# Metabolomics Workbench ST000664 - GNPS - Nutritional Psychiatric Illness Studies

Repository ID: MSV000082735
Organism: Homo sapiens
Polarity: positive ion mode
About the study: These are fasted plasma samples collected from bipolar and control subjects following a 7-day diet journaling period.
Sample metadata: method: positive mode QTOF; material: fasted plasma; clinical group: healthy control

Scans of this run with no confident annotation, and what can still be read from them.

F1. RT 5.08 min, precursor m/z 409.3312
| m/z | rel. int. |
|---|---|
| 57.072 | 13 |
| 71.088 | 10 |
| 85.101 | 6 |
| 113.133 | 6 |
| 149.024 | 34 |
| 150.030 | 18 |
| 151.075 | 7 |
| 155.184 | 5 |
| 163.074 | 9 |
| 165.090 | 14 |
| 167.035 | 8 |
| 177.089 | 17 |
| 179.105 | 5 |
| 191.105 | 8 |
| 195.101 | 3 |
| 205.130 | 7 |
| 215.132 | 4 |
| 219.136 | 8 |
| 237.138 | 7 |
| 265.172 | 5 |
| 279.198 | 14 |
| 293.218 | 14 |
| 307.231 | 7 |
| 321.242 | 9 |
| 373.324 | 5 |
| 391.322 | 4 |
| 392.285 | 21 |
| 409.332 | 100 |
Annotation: Best ion formula, uncertain: C25H45O4+. A better scan would help confirm this.

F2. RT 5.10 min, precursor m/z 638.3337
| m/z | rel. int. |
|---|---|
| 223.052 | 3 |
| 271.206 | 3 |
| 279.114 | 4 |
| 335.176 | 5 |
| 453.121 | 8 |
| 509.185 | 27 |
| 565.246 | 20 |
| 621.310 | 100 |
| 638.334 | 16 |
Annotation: Best ion formula, uncertain: C33H54NO7P2+. Confidence 0.59.
Peaks: m/z 638.334 C33H54NO7P2+ (precursor); m/z 621.310 C33H51O7P2+ loss of NH3; m/z 565.246 C29H43O7P2+ loss of C4H11N; m/z 509.185 C25H35O7P2+ loss of C8H19N; m/z 453.121 C21H27O7P2+ loss of C12H27N
Chance of each structure for C33H50O7P2 [M+NH4]+: CC(C)(C)c1ccc(OP2OCC3(CO2)COP(=O)(Oc2ccc(C(C)(C)C)cc2C(C)(C)C)OC3)c(C(C)(C)C)c1, p=0.39; none of these, p=0.61

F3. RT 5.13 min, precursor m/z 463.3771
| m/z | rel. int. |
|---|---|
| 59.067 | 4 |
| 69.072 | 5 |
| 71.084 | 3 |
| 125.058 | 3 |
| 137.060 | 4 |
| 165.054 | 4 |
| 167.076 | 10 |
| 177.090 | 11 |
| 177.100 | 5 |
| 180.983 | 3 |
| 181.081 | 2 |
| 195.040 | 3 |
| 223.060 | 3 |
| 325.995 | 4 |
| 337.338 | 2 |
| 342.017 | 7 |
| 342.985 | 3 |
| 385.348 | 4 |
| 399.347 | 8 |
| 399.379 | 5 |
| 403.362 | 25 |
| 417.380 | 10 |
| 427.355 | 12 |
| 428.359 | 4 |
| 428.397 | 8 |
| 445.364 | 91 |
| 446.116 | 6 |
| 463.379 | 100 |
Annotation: Best ion formula, uncertain: C29H51O4+.

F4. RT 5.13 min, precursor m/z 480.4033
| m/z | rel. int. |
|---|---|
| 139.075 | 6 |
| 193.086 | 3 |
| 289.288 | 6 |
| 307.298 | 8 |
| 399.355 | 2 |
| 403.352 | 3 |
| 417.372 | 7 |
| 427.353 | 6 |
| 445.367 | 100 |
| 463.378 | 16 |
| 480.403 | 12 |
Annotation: C29H54NO4+; most likely C29H50O4 as [M+NH4]+. No structure assigned. Confidence 0.82.
Peaks: m/z 480.403 C29H54NO4+ (precursor); m/z 463.378 C29H51O4+ loss of NH3; m/z 445.367 C29H49O3+ loss of H2O + NH3; m/z 417.372 C28H49O2+ loss of CH5NO2; m/z 139.075 C8H11O2+
Chance of each structure for C29H50O4 [M+NH4]+: Alpha-Tocospiro A, CC(=O)C1(O)C(C)=C(C)C(=O)C12CCC(C)(CCCC(C)CCCC(C)CCCC(C)C)O2, p=0.19; CC1=C(C)C(=O)C2(CCC(C)(O)CCCC(C)CCCC(C)CCCC(C)C)OC2(C)C1=O, p=0.12; CC(=O)C12OC(C)(CCCC(C)CCCC(C)CCCC(C)C)CCC1(O)C(=O)C(C)=C2C, p=0.07; none of these, p=0.62

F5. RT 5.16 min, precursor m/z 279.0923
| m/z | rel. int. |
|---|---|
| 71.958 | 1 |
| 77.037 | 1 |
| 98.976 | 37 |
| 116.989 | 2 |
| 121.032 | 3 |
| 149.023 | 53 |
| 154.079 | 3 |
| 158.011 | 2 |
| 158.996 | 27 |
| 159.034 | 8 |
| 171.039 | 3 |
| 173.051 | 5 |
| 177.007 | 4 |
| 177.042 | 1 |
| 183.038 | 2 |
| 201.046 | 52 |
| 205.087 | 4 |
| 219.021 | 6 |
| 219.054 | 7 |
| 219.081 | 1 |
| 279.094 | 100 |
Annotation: The ion is C18H16OP+.

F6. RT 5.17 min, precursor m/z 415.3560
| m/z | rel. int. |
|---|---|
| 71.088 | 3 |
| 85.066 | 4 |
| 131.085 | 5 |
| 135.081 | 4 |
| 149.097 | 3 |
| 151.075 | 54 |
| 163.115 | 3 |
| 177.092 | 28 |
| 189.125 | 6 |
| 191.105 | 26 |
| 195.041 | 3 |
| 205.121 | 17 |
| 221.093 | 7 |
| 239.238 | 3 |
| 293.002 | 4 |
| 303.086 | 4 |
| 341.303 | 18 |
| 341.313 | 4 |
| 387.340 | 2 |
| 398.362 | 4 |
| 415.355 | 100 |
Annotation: Best ion formula, uncertain: C28H47O2+. A better scan would help confirm this. Confidence 0.77.
Peaks: m/z 415.355 C28H47O2+ (precursor); m/z 239.238 C16H31O+ loss of C12H16O; m/z 177.092 C11H13O2+; m/z 151.075 C9H11O2+; m/z 149.097 C10H13O+; m/z 135.081 C9H11O+; m/z 131.085 C10H11+; m/z 85.066 C5H9O+
Chance of each structure for C28H46O2 [M+H]+: CC(C)=CCCC(C)CCCC(C)CCCC1(C)CCc2cc(O)c(C)c(C)c2O1, p=0.11; CC(C)=CCCC(C)CCCC(C)CCCC1(C)CCc2c(C)c(O)cc(C)c2O1, p=0.10; CC(=CCCC(C)CCCC1(C)CCc2c(C)c(O)cc(C)c2O1)CCCC(C)C, p=0.09; CC(=CCCC(C)CCCC1(C)CCc2cc(O)c(C)c(C)c2O1)CCCC(C)C, p=0.09; CC(=CCCC1(C)CCc2cc(O)c(C)c(C)c2O1)CCCC(C)CCCC(C)C, p=0.07; none of these, p=0.54

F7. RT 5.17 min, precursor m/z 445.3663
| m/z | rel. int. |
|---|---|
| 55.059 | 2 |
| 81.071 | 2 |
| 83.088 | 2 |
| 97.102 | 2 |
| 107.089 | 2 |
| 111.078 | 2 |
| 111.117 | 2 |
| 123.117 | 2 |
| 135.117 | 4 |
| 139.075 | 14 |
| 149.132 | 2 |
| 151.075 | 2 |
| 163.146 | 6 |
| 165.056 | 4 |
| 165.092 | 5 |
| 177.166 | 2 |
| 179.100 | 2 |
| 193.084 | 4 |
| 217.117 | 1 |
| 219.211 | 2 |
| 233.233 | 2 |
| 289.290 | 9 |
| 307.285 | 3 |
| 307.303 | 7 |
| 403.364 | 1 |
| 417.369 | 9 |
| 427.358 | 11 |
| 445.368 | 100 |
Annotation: Best ion formula, uncertain: C29H49O3+. A better scan would help confirm this.

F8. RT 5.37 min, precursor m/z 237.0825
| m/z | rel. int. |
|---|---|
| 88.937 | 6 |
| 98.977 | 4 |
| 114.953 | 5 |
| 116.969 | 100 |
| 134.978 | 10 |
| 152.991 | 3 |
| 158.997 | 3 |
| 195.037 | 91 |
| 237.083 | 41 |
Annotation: Probably not a sample metabolite as such: calcium adduct ion, CaC8H21O3S+. Confidence 0.93.

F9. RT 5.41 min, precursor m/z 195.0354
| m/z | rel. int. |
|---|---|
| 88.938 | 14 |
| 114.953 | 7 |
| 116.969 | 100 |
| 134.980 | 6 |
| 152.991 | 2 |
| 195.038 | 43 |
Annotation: Reads as inorganic or metal-containing ion. Confidence 0.80.

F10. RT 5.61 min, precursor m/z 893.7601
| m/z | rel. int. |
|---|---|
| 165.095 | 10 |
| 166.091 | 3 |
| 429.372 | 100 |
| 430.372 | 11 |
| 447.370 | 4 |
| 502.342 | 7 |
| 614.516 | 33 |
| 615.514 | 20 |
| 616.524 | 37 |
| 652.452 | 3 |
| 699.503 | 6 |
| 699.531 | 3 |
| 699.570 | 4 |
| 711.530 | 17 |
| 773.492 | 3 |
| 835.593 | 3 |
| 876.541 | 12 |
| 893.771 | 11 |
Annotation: Best ion formula, uncertain: C58H101O6+. Another ion of the same compound would help confirm this. Confidence 0.73.
Peaks: m/z 893.771 C58H101O6+ (precursor); m/z 616.524 C43H68O2+•; m/z 429.372 C29H49O2+

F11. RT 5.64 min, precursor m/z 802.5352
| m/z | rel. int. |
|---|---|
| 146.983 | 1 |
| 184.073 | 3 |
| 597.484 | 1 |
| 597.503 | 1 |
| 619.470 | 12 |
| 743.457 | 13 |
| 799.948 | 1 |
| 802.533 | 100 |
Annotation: Best ion formula, uncertain: C44H78NNaO8P+. Likely class: Glycerophospholipids. Confidence 0.87.
Peaks: m/z 802.533 C44H78NNaO8P+ (precursor); m/z 146.983 C2H5NaO4P+

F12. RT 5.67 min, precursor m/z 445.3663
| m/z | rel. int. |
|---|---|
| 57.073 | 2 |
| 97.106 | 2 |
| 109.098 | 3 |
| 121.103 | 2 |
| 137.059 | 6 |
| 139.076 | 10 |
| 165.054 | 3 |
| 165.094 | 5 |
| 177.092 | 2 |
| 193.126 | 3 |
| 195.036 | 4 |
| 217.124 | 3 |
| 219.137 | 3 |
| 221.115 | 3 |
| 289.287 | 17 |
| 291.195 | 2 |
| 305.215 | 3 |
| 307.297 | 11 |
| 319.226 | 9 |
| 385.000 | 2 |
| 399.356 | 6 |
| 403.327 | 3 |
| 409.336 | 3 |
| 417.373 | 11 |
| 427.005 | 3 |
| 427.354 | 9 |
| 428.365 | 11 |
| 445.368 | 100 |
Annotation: Best ion formula, uncertain: C29H49O3+. A better scan would help confirm this.

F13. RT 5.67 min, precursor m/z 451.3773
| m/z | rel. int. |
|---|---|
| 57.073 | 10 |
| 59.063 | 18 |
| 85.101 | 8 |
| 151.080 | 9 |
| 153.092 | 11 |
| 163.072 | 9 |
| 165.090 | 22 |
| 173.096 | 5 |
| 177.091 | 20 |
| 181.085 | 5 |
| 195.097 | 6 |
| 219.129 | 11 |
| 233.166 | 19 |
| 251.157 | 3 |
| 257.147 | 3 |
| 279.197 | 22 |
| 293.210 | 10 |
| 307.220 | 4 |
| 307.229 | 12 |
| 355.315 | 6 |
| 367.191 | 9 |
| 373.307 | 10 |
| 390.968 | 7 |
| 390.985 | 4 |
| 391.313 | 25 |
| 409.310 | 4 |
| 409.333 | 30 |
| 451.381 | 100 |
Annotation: Mass differences fit C3H6 to 409.333. Small ions: 153.092 C9H13O2+, 85.101 C6H13+.

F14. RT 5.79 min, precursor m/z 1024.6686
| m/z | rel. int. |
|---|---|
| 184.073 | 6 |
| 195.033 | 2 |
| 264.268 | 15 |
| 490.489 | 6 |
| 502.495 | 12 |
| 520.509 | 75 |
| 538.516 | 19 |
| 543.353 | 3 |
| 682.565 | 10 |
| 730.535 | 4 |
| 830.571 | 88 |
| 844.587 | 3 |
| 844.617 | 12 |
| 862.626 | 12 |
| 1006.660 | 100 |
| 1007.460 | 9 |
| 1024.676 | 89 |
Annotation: The ion is C52H98NO18+. A better scan would help confirm this.

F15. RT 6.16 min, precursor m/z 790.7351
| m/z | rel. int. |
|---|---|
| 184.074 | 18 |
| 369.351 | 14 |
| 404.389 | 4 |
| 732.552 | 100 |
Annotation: Best ion formula, uncertain: C54H96NO2+. Much of the strong signal is not assigned to this ion.

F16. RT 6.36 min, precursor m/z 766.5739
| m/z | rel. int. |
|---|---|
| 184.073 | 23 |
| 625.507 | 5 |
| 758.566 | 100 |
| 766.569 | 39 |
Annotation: The ion is C44H81NO7P+. Much of the strong signal is not assigned to this ion.

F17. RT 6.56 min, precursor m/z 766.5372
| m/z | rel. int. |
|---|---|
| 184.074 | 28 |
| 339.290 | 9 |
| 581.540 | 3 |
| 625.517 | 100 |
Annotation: The ion is C43H77NO8P+.

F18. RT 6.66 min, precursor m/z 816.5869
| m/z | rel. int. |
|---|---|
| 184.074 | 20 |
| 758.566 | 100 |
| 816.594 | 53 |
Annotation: The ion is C48H83NO7P+. A better scan would help confirm this.

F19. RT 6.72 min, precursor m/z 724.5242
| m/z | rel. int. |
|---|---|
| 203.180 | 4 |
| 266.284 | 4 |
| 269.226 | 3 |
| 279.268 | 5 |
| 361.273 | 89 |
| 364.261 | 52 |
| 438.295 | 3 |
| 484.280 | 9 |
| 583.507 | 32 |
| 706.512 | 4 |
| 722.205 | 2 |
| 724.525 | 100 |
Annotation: Tentatively the lipid PE O-36:5 (C41H74NO7P, [M+H]+). Confidence 0.59.
Peaks: m/z 724.525 C41H75NO7P+ (precursor); m/z 583.507 C39H67O3+ loss of C2H8NO4P; m/z 364.261 C18H39NO4P+; m/z 361.273 C23H37O3+; m/z 279.268 C19H35O+; m/z 266.284 C18H36N+; m/z 203.180 C15H23+
